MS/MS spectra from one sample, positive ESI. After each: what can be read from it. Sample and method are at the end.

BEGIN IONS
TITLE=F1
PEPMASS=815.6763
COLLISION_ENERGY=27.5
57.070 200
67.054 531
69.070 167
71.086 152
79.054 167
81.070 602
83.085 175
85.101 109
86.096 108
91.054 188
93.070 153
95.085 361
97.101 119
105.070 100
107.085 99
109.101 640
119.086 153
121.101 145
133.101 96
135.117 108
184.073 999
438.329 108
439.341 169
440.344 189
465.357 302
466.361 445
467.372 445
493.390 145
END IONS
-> Low-mass fragments fit 109.101 C8H13+, 95.085 C7H11+, 81.070 C6H9+, 67.054 C5H7+, 57.070 C4H9+.

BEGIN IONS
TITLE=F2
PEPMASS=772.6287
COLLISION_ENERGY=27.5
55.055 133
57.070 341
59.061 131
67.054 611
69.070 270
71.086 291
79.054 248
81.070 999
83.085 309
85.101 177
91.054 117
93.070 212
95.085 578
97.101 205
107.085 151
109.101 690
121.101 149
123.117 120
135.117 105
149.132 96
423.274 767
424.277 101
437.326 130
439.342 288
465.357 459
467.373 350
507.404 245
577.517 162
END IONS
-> Low-mass fragments fit 109.101 C8H13+, 95.085 C7H11+, 81.070 C6H9+, 67.054 C5H7+, 57.070 C4H9+.

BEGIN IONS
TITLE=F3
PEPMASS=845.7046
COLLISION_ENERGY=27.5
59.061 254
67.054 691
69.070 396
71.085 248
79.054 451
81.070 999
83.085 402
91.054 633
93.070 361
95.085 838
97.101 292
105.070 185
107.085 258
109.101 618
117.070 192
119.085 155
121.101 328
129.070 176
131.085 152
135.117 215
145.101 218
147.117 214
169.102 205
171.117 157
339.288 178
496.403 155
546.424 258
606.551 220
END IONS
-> Low-mass fragments fit 109.101 C8H13+, 95.085 C7H11+, 91.054 C7H7+, 81.070 C6H9+, 67.054 C5H7+. Often a marker: 91.054 (benzyl or tropylium); isomers are possible.

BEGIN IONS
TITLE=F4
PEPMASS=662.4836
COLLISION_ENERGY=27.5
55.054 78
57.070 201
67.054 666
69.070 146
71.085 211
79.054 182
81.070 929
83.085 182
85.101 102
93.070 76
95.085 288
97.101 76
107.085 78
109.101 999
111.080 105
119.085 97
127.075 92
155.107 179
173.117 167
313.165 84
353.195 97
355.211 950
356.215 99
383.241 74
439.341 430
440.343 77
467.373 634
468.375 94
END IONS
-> Low-mass fragments fit 109.101 C8H13+, 95.085 C7H11+, 81.070 C6H9+, 71.085 C5H11+, 67.054 C5H7+. Ranked ion formulas (unconfirmed): C35H68NO10+ (score 0.82, explains 94%). Top candidate: [M+NH4]+ of C35H64O10.

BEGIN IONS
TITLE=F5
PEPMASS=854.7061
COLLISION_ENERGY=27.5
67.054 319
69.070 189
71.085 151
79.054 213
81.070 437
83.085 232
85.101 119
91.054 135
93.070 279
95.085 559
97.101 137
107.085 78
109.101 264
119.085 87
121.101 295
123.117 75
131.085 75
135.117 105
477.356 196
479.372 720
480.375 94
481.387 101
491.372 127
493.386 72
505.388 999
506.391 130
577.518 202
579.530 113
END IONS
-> Low-mass fragments fit 109.101 C8H13+, 95.085 C7H11+, 93.070 C7H9+, 81.070 C6H9+, 67.054 C5H7+.

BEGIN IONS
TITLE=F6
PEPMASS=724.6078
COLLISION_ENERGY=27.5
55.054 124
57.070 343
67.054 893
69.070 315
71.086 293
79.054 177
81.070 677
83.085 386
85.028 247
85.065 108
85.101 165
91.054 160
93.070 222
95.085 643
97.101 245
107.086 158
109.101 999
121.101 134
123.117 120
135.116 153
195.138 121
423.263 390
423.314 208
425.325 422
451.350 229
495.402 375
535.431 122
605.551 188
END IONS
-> Best ion formula, uncertain: C43H82NO7+.

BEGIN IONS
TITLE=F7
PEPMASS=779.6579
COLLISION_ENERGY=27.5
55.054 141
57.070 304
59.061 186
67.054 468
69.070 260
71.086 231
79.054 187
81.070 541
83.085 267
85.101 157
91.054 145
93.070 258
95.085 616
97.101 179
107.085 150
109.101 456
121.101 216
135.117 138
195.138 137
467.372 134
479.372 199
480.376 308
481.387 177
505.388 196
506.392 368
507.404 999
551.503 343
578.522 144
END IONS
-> Low-mass fragments fit 109.101 C8H13+, 95.085 C7H11+, 81.070 C6H9+, 67.054 C5H7+, 57.070 C4H9+.

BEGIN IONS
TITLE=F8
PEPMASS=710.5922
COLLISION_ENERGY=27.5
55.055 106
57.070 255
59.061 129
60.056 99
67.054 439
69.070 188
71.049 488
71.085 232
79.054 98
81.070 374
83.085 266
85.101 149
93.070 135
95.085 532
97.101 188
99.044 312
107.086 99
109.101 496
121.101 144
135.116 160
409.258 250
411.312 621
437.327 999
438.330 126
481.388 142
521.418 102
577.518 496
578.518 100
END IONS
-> C42H80NO7+; most likely C42H76O7 as [M+NH4]+. No structure assigned. Likely class: Glycerolipids.

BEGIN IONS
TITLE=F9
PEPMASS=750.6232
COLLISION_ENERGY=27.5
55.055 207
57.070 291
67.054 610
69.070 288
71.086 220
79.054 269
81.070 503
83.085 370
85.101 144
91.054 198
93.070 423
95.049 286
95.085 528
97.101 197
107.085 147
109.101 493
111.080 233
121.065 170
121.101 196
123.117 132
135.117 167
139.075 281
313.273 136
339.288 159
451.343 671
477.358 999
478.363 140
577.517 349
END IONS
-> Best ion formula, uncertain: C45H84NO7+.

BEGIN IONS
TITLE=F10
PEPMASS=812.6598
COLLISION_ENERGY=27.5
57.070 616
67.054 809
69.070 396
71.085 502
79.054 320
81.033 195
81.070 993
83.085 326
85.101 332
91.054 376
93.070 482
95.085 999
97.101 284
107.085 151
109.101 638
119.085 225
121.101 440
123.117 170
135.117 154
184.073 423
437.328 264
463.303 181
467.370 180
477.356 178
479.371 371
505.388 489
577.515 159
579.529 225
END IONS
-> Low-mass fragments fit 109.101 C8H13+, 95.085 C7H11+, 81.070 C6H9+, 67.054 C5H7+, 57.070 C4H9+.

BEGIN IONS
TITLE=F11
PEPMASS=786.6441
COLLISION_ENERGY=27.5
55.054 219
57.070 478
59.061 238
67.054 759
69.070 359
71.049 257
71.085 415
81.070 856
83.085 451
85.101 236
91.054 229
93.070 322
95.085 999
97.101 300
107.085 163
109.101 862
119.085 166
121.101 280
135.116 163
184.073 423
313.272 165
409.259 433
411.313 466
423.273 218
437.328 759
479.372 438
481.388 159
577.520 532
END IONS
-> Low-mass fragments fit 109.101 C8H13+, 95.085 C7H11+, 81.070 C6H9+, 67.054 C5H7+, 57.070 C4H9+.

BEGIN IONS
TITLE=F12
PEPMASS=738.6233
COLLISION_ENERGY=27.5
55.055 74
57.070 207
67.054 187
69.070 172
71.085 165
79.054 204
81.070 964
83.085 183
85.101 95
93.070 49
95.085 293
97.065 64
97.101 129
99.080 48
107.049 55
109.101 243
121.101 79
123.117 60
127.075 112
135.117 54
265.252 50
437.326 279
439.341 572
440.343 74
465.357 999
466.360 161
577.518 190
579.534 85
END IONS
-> Best ion formula, uncertain: C44H84NO7+.

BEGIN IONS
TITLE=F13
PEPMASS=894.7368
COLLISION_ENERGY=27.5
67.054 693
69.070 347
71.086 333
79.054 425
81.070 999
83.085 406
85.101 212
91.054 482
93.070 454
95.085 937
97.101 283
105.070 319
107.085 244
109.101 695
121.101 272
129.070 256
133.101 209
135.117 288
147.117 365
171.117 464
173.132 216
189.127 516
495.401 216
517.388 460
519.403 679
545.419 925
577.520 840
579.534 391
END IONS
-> Low-mass fragments fit 109.101 C8H13+, 95.085 C7H11+, 91.054 C7H7+, 81.070 C6H9+, 67.054 C5H7+. Often a marker: 91.054 (benzyl or tropylium); isomers are possible.

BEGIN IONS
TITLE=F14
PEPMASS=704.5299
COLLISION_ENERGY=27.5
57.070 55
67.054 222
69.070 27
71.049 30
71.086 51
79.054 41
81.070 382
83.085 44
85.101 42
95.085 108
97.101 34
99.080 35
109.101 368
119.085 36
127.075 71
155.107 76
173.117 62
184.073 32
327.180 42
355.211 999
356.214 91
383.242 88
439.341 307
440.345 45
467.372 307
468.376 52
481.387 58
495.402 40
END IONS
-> Best ion formula, uncertain: C38H74NO10+.

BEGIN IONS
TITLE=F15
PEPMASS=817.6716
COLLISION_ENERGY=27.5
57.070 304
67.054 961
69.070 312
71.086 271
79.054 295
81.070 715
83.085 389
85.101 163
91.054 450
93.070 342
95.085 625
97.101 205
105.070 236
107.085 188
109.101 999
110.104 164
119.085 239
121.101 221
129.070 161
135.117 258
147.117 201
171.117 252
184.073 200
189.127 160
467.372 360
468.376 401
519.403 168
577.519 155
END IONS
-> Low-mass fragments fit 109.101 C8H13+, 95.085 C7H11+, 91.054 C7H7+, 81.070 C6H9+, 67.054 C5H7+. Often a marker: 91.054 (benzyl or tropylium); isomers are possible.
